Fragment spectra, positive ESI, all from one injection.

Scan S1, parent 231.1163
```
72.081 (rel. 50) C4H10N+ (C6H9NO2S lost)
84.045 (rel. 55) C4H6NO+ (C6H13NOS lost)
86.096 (rel. 53) C5H12N+ (C5H7NO2S lost)
101.071 (rel. 36)
120.081 (rel. 151) C8H10N+ (C2H9NO2S lost)
127.087 (rel. 57) C6H11N2O+ (C4H8OS lost)
155.118 (rel. 141) C8H15N2O+ (C2H4OS lost)
183.113 (rel. 1000) C9H15N2O2+ (CH4S lost)
184.117 (rel. 79)
186.092 (rel. 43)
231.114 (rel. 34) C10H19N2O2S+ (precursor)
```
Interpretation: Likely 3-(2-methylsulfanylethyl)-6-propan-2-ylpiperazine-2,5-dione, CSCCC1NC(=O)C(C(C)C)NC1=O or a close isomer (C10H18N2O2S, [M+H]+). Class: Carboximidic acids and derivatives. (p = 0.71). RT 2.6 min.
Ranked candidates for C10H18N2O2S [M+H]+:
- 3-(2-methylsulfanylethyl)-6-propan-2-ylpiperazine-2,5-dione, CSCCC1NC(=O)C(C(C)C)NC1=O, p=0.71
- not listed, p=0.29

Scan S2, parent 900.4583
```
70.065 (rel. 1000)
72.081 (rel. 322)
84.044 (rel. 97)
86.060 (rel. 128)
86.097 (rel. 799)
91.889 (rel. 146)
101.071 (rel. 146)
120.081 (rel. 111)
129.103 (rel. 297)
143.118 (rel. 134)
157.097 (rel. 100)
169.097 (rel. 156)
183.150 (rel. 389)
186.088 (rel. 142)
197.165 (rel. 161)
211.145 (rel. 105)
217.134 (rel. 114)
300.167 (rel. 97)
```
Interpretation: By mass alone: 143.118 C7H15N2O+, 129.103 C6H13N2O+, 120.081 C8H10N+, 101.071 C4H9N2O+, 86.097 C5H12N+, 86.060 C4H8NO+, 84.044 C4H6NO+, 72.081 C4H10N+, 70.065 C4H8N+. RT 2.8 min.

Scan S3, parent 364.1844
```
70.065 (rel. 154) C4H8N+
72.081 (rel. 201) C4H10N+
84.081 (rel. 62) C5H10N+
86.097 (rel. 360) C5H12N+
87.055 (rel. 51) C3H7N2O+
120.081 (rel. 243) C8H10N+
129.103 (rel. 73) C6H13N2O+
140.068 (rel. 59) C5H11NNaO2+
154.084 (rel. 212) C6H13NNaO2+
166.086 (rel. 50) C9H12NO2+ (C7H15N2NaO3 lost)
173.129 (rel. 429) C8H17N2O2+ (C8H10NNaO3 lost)
201.124 (rel. 72) C9H17N2O3+ (C7H10NNaO2 lost)
207.113 (rel. 268) C11H15N2O2+ (C5H12NNaO3 lost)
233.089 (rel. 144) C10H14N2NaO3+ (C6H13NO2 lost)
251.100 (rel. 299) C10H16N2NaO4+ (C6H11NO lost)
253.152 (rel. 121) C11H22N2NaO3+ (C5H5NO2 lost)
265.116 (rel. 63) C11H18N2NaO4+ (C5H9NO lost)
364.184 (rel. 1000) C16H27N3NaO5+ (precursor)
```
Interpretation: Best ion formula, uncertain: C16H27N3NaO5+. (p = 0.53). RT 2.7 min.

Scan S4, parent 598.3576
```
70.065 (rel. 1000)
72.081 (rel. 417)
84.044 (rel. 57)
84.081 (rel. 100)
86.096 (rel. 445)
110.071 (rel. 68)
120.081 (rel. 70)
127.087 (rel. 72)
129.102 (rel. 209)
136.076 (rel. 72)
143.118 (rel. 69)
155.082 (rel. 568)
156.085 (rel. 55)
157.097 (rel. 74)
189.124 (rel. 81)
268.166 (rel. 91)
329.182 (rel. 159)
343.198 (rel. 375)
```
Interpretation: By mass alone: 155.082 C7H11N2O2+, 143.118 C7H15N2O+, 136.076 C8H10NO+, 129.102 C6H13N2O+, 127.087 C6H11N2O+, 120.081 C8H10N+, 110.071 C5H8N3+, 86.096 C5H12N+, 84.081 C5H10N+, 84.044 C4H6NO+, 72.081 C4H10N+, 70.065 C4H8N+. RT 2.7 min.

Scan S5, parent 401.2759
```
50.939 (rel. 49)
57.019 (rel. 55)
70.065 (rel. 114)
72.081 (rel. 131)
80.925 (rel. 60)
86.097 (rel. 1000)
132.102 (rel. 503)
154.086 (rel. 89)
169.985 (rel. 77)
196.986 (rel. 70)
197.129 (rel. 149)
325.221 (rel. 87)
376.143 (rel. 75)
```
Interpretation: By mass alone: 132.102 C6H14NO2+, 86.097 C5H12N+, 72.081 C4H10N+, 70.065 C4H8N+. Tentative formulas, best first: C19H37N4O5+ (score 0.32, explains 68%). RT 3.1 min.

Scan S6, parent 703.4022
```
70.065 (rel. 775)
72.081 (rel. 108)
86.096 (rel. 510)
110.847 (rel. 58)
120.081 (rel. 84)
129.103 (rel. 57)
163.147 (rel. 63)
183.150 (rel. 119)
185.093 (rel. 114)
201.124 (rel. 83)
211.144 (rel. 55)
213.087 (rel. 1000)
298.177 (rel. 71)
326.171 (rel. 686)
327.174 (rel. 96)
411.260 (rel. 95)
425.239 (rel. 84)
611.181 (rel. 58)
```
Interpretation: By mass alone: 129.103 C6H13N2O+, 120.081 C8H10N+, 86.096 C5H12N+, 72.081 C4H10N+, 70.065 C4H8N+. Tentative formulas, best first: C34H59N2O13+ (score 0.14, explains 85%). RT 3.3 min.

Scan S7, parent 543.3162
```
70.065 (rel. 1000) C4H8N+
72.081 (rel. 279) C4H10N+
84.045 (rel. 103) C4H6NO+
84.081 (rel. 215) C5H10N+
86.097 (rel. 649) C5H12N+
110.071 (rel. 124) C5H8N3+
116.071 (rel. 75) C5H10NO2+
120.081 (rel. 73) C8H10N+
129.102 (rel. 255) C6H13N2O+
136.076 (rel. 61) C8H10NO+
143.118 (rel. 140) C7H15N2O+
155.082 (rel. 48) C7H11N2O2+
157.097 (rel. 89) C7H13N2O2+
214.119 (rel. 230) C9H16N3O3+
217.118 (rel. 916) C9H17N2O4+
218.122 (rel. 87)
299.208 (rel. 136) C14H27N4O3+
327.202 (rel. 48)
```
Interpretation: Best ion formula, uncertain: C24H43N6O8+. A better scan would help confirm this. (p = 0.68). RT 2.4 min.

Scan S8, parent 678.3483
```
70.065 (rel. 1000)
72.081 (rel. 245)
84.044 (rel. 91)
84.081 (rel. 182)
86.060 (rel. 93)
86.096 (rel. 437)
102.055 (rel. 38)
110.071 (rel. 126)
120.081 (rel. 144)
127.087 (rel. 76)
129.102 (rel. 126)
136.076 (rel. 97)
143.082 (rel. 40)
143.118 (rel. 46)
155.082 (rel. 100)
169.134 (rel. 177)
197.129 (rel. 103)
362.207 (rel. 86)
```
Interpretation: By mass alone: 169.134 C9H17N2O+, 136.076 C8H10NO+, 129.102 C6H13N2O+, 127.087 C6H11N2O+, 120.081 C8H10N+, 110.071 C5H8N3+, 86.096 C5H12N+, 86.060 C4H8NO+, 84.081 C5H10N+, 84.044 C4H6NO+, 72.081 C4H10N+, 70.065 C4H8N+. RT 2.7 min.

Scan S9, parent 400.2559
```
70.065 (rel. 204) C4H8N+
71.049 (rel. 68) C4H7O+
71.086 (rel. 65) C5H11+
86.096 (rel. 159) C5H12N+
87.103 (rel. 57)
112.087 (rel. 107) C5H10N3+
128.954 (rel. 78)
162.033 (rel. 60)
193.175 (rel. 64)
232.262 (rel. 73)
241.166 (rel. 136) C11H21N4O2+ (C7H13NO3 lost)
282.295 (rel. 74)
287.171 (rel. 1000) C12H23N4O4+ (C6H11NO lost)
288.175 (rel. 130)
400.256 (rel. 611) C18H34N5O5+ (precursor)
```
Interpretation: Best ion formula, uncertain: C18H34N5O5+. Class: Carboxylic acids and derivatives. (p = 0.83). RT 3.4 min.

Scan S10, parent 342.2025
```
70.065 (rel. 75) C4H8N+
72.081 (rel. 426) C4H10N+
84.044 (rel. 89) C4H6NO+
86.096 (rel. 1000) C5H12N+
87.100 (rel. 40)
118.086 (rel. 156) C5H12NO2+
132.102 (rel. 692) C6H14NO2+
133.105 (rel. 38)
155.118 (rel. 33)
183.113 (rel. 393) C9H15N2O2+ (C7H13NO3 lost)
183.150 (rel. 52) C10H19N2O+ (C6H9NO4 lost)
184.117 (rel. 39)
185.165 (rel. 171) C10H21N2O+ (C6H7NO4 lost)
197.129 (rel. 74) C10H17N2O2+ (C6H11NO3 lost)
213.160 (rel. 68) C11H21N2O2+ (C5H7NO3 lost)
```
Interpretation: Ion C16H28N3O5+, likely [M+H]+ of C16H27N3O5; structure open. Class: Carboxylic acids and derivatives. (p = 0.82). RT 2.7 min.
Ranked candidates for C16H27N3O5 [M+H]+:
- CC(C)CC(NC(=O)C(NC(=O)C1CCC(=O)N1)C(C)C)C(=O)O (in silico), p=0.09
- CCC(C)C(NC(=O)C(NC(=O)C1CCC(=O)N1)C(C)C)C(=O)O (in silico), p=0.04
- not listed, p=0.87

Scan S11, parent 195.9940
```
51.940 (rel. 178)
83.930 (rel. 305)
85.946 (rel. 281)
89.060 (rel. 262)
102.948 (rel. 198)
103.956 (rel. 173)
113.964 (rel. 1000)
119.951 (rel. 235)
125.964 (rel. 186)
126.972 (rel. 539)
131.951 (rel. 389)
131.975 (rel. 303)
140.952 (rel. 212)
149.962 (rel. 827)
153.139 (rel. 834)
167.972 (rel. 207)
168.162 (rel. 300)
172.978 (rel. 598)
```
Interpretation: Likely inorganic or metal-containing ion. (p = 0.80). RT 5.1 min.

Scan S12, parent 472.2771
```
70.065 (rel. 484) C4H8N+
72.081 (rel. 443) C4H10N+
84.044 (rel. 68) C4H6NO+
84.081 (rel. 155) C5H10N+
86.097 (rel. 1000) C5H12N+
110.071 (rel. 119) C5H8N3+
116.071 (rel. 71) C5H10NO2+
120.081 (rel. 116) C8H10N+
129.103 (rel. 227) C6H13N2O+
132.102 (rel. 80) C6H14NO2+
141.066 (rel. 67) C6H9N2O2+
143.118 (rel. 78) C7H15N2O+
159.092 (rel. 160) C10H11N2+
169.134 (rel. 118) C9H17N2O+
183.149 (rel. 67) C10H19N2O+
197.129 (rel. 162) C10H17N2O2+
254.150 (rel. 76) C12H20N3O3+
341.182 (rel. 81) C15H25N4O5+ (C6H13NO2 lost)
```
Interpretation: Ion C21H38N5O7+, likely [M+H]+ of C21H37N5O7; structure open. Class: Carboxylic acids and derivatives. A better scan would help confirm this. (p = 0.84). RT 2.5 min.

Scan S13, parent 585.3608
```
70.065 (rel. 524) C4H8N+
72.081 (rel. 149) C4H10N+
86.097 (rel. 1000) C5H12N+
91.889 (rel. 141)
120.081 (rel. 68) C8H10N+
129.103 (rel. 92) C6H13N2O+
136.077 (rel. 55) C8H10NO+
141.066 (rel. 63) C6H9N2O2+
197.129 (rel. 208) C10H17N2O2+
210.088 (rel. 82) C9H12N3O3+
245.186 (rel. 55) C12H25N2O3+
254.150 (rel. 135) C12H20N3O3+
313.186 (rel. 62)
323.171 (rel. 298)
341.182 (rel. 120) C15H25N4O5+
400.952 (rel. 70)
413.814 (rel. 53)
502.877 (rel. 52)
```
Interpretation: Ion C27H49N6O8+, likely [M+H]+ of C27H48N6O8; structure open. A better scan would help confirm this. (p = 0.85). RT 3.0 min.

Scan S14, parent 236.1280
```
72.954 (rel. 56)
81.944 (rel. 63)
88.902 (rel. 58)
91.890 (rel. 99)
108.046 (rel. 73)
120.081 (rel. 1000) C8H10N+ (C5H8O3 lost)
121.012 (rel. 61)
121.084 (rel. 127)
144.098 (rel. 59)
166.086 (rel. 547) C9H12NO2+ (C4H6O lost)
180.212 (rel. 85)
190.142 (rel. 68)
209.920 (rel. 68)
236.129 (rel. 86) C13H18NO3+ (precursor)
```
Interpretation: Likely Phe-C4:0, CCCC(=O)NC(Cc1ccccc1)C(=O)O or a close isomer (C13H17NO3, [M+H]+). Class: Carboxylic acids and derivatives. A better scan would help confirm this. (p = 0.77). RT 3.4 min.
Ranked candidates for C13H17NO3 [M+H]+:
- Phe-C4:0, CCCC(=O)NC(Cc1ccccc1)C(=O)O, p=0.48
- 2-(2-methylpropanoylamino)-3-phenylpropanoic acid, CC(C)C(=O)NC(Cc1ccccc1)C(=O)O, p=0.16
- not listed, p=0.36

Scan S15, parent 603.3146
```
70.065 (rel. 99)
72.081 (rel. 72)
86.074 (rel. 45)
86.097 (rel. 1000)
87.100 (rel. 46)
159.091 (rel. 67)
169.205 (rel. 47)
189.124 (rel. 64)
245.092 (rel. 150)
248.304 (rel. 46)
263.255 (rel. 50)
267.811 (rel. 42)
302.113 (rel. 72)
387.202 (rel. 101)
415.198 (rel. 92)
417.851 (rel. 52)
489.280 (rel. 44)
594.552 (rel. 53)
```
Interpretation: By mass alone: 159.091 C10H11N2+, 86.097 C5H12N+, 72.081 C4H10N+, 70.065 C4H8N+. RT 3.3 min.

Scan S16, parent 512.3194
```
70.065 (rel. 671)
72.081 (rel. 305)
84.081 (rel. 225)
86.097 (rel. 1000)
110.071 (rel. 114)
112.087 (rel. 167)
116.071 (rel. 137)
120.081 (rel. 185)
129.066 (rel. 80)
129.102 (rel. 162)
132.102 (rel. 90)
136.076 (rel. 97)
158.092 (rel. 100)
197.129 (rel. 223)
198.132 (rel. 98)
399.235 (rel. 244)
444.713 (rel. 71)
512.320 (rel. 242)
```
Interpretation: By mass alone: 158.092 C6H12N3O2+, 136.076 C8H10NO+, 132.102 C6H14NO2+, 129.102 C6H13N2O+, 129.066 C5H9N2O2+, 120.081 C8H10N+, 116.071 C5H10NO2+, 112.087 C5H10N3+, 86.097 C5H12N+, 84.081 C5H10N+, 72.081 C4H10N+, 70.065 C4H8N+. RT 2.9 min.

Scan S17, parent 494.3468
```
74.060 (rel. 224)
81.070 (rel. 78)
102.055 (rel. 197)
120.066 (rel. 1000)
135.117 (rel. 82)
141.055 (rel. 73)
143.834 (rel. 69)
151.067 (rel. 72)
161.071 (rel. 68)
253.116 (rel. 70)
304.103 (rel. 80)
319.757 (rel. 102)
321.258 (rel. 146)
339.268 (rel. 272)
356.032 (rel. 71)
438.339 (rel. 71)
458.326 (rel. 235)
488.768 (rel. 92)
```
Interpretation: Neutral losses: 2 H2O to 458.326. By mass alone: 141.055 C7H9O3+, 135.117 C10H15+, 120.066 C4H10NO3+, 102.055 C4H8NO2+, 81.070 C6H9+, 74.060 C3H8NO+. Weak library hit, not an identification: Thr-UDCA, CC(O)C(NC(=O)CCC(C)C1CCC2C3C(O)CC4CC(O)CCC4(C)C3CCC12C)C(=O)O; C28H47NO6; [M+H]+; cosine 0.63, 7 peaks. RT 4.4 min.

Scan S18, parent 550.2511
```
60.045 (rel. 103) C2H6NO+
70.065 (rel. 222) C4H8N+
72.081 (rel. 130) C4H10N+
84.045 (rel. 50) C4H6NO+
84.081 (rel. 64) C5H10N+
86.097 (rel. 229) C5H12N+
110.072 (rel. 47) C5H8N3+
120.081 (rel. 54) C8H10N+
129.103 (rel. 76) C6H13N2O+
136.076 (rel. 1000) C8H10NO+
137.079 (rel. 85)
177.103 (rel. 40)
197.129 (rel. 76) C10H17N2O2+
205.097 (rel. 46) C11H13N2O2+
223.108 (rel. 193) C11H15N2O3+
225.123 (rel. 42) C11H17N2O3+
239.103 (rel. 117) C11H15N2O4+
251.103 (rel. 46) C12H15N2O4+
```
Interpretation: Best ion formula, uncertain: C25H36N5O9+. (p = 0.61). RT 2.6 min.

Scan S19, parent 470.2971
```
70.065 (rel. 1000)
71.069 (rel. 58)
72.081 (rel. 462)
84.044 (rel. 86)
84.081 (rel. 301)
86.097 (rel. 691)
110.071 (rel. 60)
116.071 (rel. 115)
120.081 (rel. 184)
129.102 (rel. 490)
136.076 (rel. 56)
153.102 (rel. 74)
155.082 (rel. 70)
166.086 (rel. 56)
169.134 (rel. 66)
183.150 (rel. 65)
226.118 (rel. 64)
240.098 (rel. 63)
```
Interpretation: By mass alone: 169.134 C9H17N2O+, 155.082 C7H11N2O2+, 153.102 C8H13N2O+, 136.076 C8H10NO+, 129.102 C6H13N2O+, 120.081 C8H10N+, 116.071 C5H10NO2+, 110.071 C5H8N3+, 86.097 C5H12N+, 84.081 C5H10N+, 84.044 C4H6NO+, 72.081 C4H10N+, 70.065 C4H8N+. Tentative formulas, best first: C22H40N5O6+ (score 0.11, explains 97%). RT 2.6 min.

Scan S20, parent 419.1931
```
70.065 (rel. 636) C4H8N+
72.081 (rel. 307) C4H10N+
84.081 (rel. 175) C5H10N+
86.096 (rel. 898) C5H12N+
101.071 (rel. 119) C4H9N2O+
110.071 (rel. 120) C5H8N3+
120.081 (rel. 1000) C8H10N+
127.087 (rel. 245) C6H11N2O+
129.103 (rel. 197) C6H13N2O+
132.102 (rel. 243) C6H14NO2+
159.092 (rel. 116) C10H11N2+
166.086 (rel. 734) C9H12NO2+
177.103 (rel. 169) C10H13N2O+
187.144 (rel. 680) C9H19N2O2+
188.071 (rel. 482) C11H10NO2+
197.092 (rel. 986) C9H13N2O3+
205.097 (rel. 260) C11H13N2O2+
223.108 (rel. 207) C11H15N2O3+ (C9H12N2O3 lost)
```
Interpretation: Ion C20H27N4O6+, likely [M+H]+ of C20H26N4O6; structure open. A better scan would help confirm this. (p = 0.87). RT 2.8 min.

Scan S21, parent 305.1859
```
61.000 (rel. 35)
86.096 (rel. 138) C5H12N+
90.977 (rel. 130)
105.927 (rel. 50)
112.112 (rel. 225) C7H14N+ (C10H11NO3 lost)
120.081 (rel. 134) C8H10N+ (C9H15NO3 lost)
124.027 (rel. 46)
146.097 (rel. 545) C10H12N+ (C7H13NO3 lost)
168.995 (rel. 48)
169.799 (rel. 42)
190.879 (rel. 57)
192.102 (rel. 1000) C11H14NO2+ (C6H11NO lost)
193.106 (rel. 112)
305.186 (rel. 116) C17H25N2O3+ (precursor)
```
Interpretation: Ion C17H25N2O3+, likely [M+H]+ of C17H24N2O3; structure open. Class: Carboxylic acids and derivatives. (p = 0.76). RT 3.0 min.

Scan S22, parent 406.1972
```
70.065 (rel. 86) C4H8N+
72.081 (rel. 56) C4H10N+
84.045 (rel. 80) C4H6NO+
84.081 (rel. 39)
86.097 (rel. 1000) C5H12N+
120.081 (rel. 252) C8H10N+
132.102 (rel. 636) C6H14NO2+
133.106 (rel. 41)
136.076 (rel. 431) C8H10NO+
173.129 (rel. 82) C8H17N2O2+
188.071 (rel. 68) C11H10NO2+
202.087 (rel. 37)
205.098 (rel. 48) C11H13N2O2+
247.108 (rel. 277) C13H15N2O3+ (C7H13NO3 lost)
248.112 (rel. 42)
249.124 (rel. 53) C13H17N2O3+ (C7H11NO3 lost)
249.161 (rel. 41) C14H21N2O2+ (C6H7NO4 lost)
277.118 (rel. 41) C14H17N2O4+ (C6H11NO2 lost)
```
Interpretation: Best ion formula, uncertain: C20H28N3O6+. (p = 0.81). RT 2.9 min.

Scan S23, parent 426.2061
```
56.050 (rel. 99) C3H6N+
70.065 (rel. 558) C4H8N+
72.081 (rel. 153) C4H10N+
84.081 (rel. 112) C5H10N+
86.096 (rel. 1000) C5H12N+
116.071 (rel. 121) C5H10NO2+
120.081 (rel. 171) C8H10N+
129.102 (rel. 112) C6H13N2O+
136.076 (rel. 125) C8H10NO+
169.134 (rel. 135) C9H17N2O+
175.087 (rel. 75) C10H11N2O+
180.102 (rel. 908) C10H14NO2+
181.106 (rel. 91)
197.129 (rel. 89) C10H17N2O2+
244.101 (rel. 67) C11H18NO3S+ (C9H14N2O2 lost)
249.123 (rel. 124) C13H17N2O3+ (C7H15NO2S lost)
261.126 (rel. 173)
313.122 (rel. 117) C14H21N2O4S+ (C6H11NO lost)
```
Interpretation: Ion C20H32N3O5S+, likely [M+H]+ of C20H31N3O5S; structure open. (p = 0.81). RT 2.7 min.

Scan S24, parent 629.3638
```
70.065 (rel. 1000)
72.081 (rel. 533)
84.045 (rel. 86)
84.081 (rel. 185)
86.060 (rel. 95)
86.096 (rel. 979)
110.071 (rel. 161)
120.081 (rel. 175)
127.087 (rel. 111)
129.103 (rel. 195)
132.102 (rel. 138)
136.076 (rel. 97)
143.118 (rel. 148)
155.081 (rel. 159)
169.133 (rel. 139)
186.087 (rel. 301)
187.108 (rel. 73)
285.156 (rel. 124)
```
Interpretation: By mass alone: 143.118 C7H15N2O+, 136.076 C8H10NO+, 132.102 C6H14NO2+, 129.103 C6H13N2O+, 127.087 C6H11N2O+, 120.081 C8H10N+, 110.071 C5H8N3+, 86.096 C5H12N+, 86.060 C4H8NO+, 84.081 C5H10N+, 84.045 C4H6NO+, 72.081 C4H10N+, 70.065 C4H8N+. RT 2.8 min.

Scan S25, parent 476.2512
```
70.065 (rel. 984) C4H8N+
72.081 (rel. 428) C4H10N+
84.044 (rel. 87) C4H6NO+
84.081 (rel. 176) C5H10N+
86.096 (rel. 1000) C5H12N+
104.053 (rel. 130) C4H10NS+
110.072 (rel. 120) C5H8N3+
116.071 (rel. 133) C5H10NO2+
120.081 (rel. 359) C8H10N+
129.102 (rel. 215) C6H13N2O+
132.102 (rel. 84) C6H14NO2+
136.076 (rel. 120) C8H10NO+
155.082 (rel. 139) C7H11N2O2+
185.092 (rel. 84) C8H13N2O3+
197.129 (rel. 81) C10H17N2O2+
215.139 (rel. 92) C10H19N2O3+
262.118 (rel. 141)
320.160 (rel. 197)
```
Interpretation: Best ion formula, uncertain: C20H38N5O6S+. (p = 0.55). RT 2.7 min.

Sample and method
Organism: Bifidobacterium longum
MS platform: Q Exactive
Study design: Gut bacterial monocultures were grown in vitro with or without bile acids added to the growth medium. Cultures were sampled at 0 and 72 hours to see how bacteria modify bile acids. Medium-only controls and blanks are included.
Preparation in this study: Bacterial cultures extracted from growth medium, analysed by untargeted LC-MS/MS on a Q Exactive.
This injection: material: bacterial culture; strain: G000007525 | Bifidobacterium longum subsp. longum 44B; time: 72 h; treatment: bile acids added
Project: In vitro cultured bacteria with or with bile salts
Tags: Bile acids, Mono-culture
